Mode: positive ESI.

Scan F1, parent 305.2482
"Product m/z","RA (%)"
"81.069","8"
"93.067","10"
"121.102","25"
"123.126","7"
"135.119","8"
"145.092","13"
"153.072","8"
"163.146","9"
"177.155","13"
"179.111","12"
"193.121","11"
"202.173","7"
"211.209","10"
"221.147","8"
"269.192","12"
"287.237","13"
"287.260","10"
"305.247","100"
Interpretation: The ion is C20H33O2+. It comes off at 7.3 min.

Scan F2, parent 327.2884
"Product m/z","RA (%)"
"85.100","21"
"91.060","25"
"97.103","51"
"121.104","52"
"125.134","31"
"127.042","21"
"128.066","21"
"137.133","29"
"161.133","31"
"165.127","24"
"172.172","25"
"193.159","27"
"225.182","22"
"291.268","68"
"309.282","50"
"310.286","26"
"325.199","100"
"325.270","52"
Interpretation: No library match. No formula scored well. Mass differences fit 2 H2O to 291.268. By mass alone: 125.134 C9H17+, 97.103 C7H13+, 85.100 C6H13+. It comes off at 7.3 min.

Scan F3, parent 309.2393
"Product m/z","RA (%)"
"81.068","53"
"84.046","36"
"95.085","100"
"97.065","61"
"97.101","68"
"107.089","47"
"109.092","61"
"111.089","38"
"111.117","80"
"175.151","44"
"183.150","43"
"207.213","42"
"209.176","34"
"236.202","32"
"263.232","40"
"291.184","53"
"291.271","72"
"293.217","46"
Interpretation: Best ion formula, uncertain: C19H33O3+. A better scan would help confirm this. Much of the strong signal is not assigned to this ion. It comes off at 7.3 min.

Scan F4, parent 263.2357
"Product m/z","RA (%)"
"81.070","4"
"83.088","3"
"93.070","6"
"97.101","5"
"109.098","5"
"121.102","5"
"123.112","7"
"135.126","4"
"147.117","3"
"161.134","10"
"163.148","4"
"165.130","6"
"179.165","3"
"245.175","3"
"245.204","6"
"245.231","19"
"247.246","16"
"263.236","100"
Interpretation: The ion is C18H31O+. It comes off at 7.3 min.

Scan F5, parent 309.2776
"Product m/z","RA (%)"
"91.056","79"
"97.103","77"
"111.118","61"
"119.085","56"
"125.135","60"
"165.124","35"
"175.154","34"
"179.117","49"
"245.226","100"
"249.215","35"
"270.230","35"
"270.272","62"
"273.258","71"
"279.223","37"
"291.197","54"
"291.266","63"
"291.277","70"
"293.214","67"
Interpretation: Best ion formula, uncertain: C20H37O2+. Much of the strong signal is not assigned to this ion. It comes off at 7.3 min.

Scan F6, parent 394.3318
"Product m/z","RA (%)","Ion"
"86.099","8",""
"97.069","9",""
"97.103","10","C7H13+"
"129.089","10","C7H13O2+"
"132.100","100","C6H14NO2+"
"134.107","11",""
"161.131","12",""
"177.142","9",""
"241.130","9",""
"245.231","14",""
"263.240","15","C18H31O+ loss of C6H13NO2"
"269.252","8",""
"271.208","9",""
"279.202","9",""
"309.248","9",""
"348.323","17","C23H42NO+ loss of CH2O2"
"377.295","18",""
"394.330","65","C24H44NO3+ precursor"
Interpretation: Tentatively the lipid FA 18:2 amide of leucine (C24H43NO3, [M+H]+). (p = 0.57). It comes off at 7.3 min.

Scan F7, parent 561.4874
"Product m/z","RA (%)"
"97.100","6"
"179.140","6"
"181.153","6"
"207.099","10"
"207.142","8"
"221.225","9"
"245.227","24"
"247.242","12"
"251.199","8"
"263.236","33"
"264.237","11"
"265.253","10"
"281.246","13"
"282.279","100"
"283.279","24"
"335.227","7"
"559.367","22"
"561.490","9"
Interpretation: Best ion formula, uncertain: C36H65O4+. Much of the strong signal is not assigned to this ion. It comes off at 7.3 min.

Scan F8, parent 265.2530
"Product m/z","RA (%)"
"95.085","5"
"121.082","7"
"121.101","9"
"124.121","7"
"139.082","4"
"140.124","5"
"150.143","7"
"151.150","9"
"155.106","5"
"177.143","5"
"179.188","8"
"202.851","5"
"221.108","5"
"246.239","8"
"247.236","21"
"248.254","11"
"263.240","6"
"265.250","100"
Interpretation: The ion is C18H33O+. A better scan would help confirm this. It comes off at 7.4 min.

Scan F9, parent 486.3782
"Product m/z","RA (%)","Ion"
"109.106","6",""
"111.071","10",""
"137.089","7",""
"138.097","13",""
"139.077","12",""
"156.103","42","C8H14NO2+"
"157.085","7","C8H13O3+"
"174.111","12","C8H16NO3+"
"209.069","8",""
"230.133","17",""
"313.272","33","C19H37O3+ loss of C8H15NO3"
"319.221","6",""
"467.324","7",""
"467.354","7",""
"468.364","100","C27H50NO5+ loss of H2O"
"469.375","49",""
"484.401","14",""
"486.372","8",""
Interpretation: Best ion formula, uncertain: C27H52NO6+. (p = 0.55). It comes off at 7.4 min.

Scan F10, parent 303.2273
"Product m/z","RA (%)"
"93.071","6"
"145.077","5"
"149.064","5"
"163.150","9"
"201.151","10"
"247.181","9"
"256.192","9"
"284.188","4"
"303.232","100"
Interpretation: The ion is C18H32NaO2+. This ion alone may not settle the call. It comes off at 7.4 min.

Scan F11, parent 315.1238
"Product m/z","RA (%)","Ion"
"105.038","18",""
"121.115","4",""
"127.112","4",""
"139.114","4",""
"149.061","100","C9H9O2+ loss of C9H10O3"
"150.060","10",""
"165.122","4",""
"173.098","4",""
"202.156","5",""
"220.202","4",""
"231.013","4",""
"237.217","12",""
"238.159","4",""
"238.215","4",""
"277.223","6",""
"295.221","7",""
"296.273","6",""
"313.268","11",""
Interpretation: [M+H]+ of C18H18O5; best candidate, uncertain: Diethylene glycol dibenzoate, O=C(OCCOCCOC(=O)c1ccccc1)c1ccccc1. (p = 0.54). It comes off at 7.4 min.
Ranked candidates for C18H18O5 [M+H]+: Diethylene glycol dibenzoate, O=C(OCCOCCOC(=O)c1ccccc1)c1ccccc1 54%; none of these 46%

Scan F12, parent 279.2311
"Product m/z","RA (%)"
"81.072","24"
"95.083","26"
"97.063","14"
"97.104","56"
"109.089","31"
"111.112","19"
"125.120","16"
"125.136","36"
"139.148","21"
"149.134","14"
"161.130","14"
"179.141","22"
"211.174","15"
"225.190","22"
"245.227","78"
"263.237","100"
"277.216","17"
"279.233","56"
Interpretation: The ion is C18H31O2+. Much of the strong signal is not assigned to this ion. It comes off at 7.4 min.

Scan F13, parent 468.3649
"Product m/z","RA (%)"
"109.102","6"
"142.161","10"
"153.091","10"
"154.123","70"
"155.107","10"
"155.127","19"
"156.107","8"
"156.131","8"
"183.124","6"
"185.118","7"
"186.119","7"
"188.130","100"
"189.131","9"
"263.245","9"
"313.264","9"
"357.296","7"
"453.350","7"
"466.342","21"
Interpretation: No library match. No formula scored well. By mass alone: 109.102 C8H13+. It comes off at 7.4 min.

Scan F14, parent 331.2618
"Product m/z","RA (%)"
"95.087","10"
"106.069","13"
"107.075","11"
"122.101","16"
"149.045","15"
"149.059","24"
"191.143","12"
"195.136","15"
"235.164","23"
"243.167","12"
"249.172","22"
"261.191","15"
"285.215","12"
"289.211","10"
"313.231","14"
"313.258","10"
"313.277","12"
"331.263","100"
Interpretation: The ion is C20H36NaO2+. This ion alone may not settle the call. Much of the strong signal is not assigned to this ion. It comes off at 7.4 min.

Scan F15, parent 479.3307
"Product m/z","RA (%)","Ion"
"116.073","33",""
"123.075","20",""
"166.120","23",""
"167.068","18","C7H12NaO3+"
"182.091","13",""
"183.093","18",""
"201.150","12","C11H21O3+"
"207.100","17",""
"214.073","15",""
"221.116","100",""
"222.120","22",""
"321.182","10",""
"321.238","10","C18H34NaO3+ loss of C8H14O3"
"321.279","13",""
"325.201","18",""
"337.241","11","C20H33O4+ loss of C6H15NaO2"
"477.328","26",""
"479.334","53","C26H48NaO6+ precursor"
Interpretation: Likely formula C26H48O6 ([M+Na]+, ion C26H48NaO6+). A better scan would help confirm this. (p = 0.73). It comes off at 7.4 min.

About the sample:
Sample origin: Homo sapiens
Instrument: maXis
Preparation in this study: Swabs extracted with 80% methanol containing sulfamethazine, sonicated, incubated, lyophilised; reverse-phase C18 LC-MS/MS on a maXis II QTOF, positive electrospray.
This injection: treatment: decomposition of donor body outdoors; method: reverse phase C18, positive ESI, maXis II; clinical group: deceased; extract: 80% methanol; material: skin swab
Study: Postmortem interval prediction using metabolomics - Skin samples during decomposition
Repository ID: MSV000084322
